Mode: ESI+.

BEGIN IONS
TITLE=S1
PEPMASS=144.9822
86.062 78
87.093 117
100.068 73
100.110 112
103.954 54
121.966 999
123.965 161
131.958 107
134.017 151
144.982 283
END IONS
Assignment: Likely inorganic or metal-containing ion. This scan alone may not settle the call. Observed at 4.9 min.

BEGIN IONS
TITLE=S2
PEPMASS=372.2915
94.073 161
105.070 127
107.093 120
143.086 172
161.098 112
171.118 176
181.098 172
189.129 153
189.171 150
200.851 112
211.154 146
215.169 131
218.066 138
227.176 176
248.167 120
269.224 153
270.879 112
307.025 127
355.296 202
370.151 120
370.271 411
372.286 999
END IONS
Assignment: Small ions: 143.086 C11H11+, 105.070 C8H9+. No confident formula. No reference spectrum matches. Observed at 5.5 min.

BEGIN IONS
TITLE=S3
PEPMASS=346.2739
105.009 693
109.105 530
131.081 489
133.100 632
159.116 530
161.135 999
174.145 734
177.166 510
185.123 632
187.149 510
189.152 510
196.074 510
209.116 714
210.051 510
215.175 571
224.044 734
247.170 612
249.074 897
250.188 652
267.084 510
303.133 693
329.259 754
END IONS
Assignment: Tentative composition C22H36NO2+. Some main peaks are unassigned, so the spectrum may be mixed. Observed at 6.9 min.

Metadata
Sample origin: Mus musculus
Acquired on: maXis
Data set: CalTech murine model autism study
Repository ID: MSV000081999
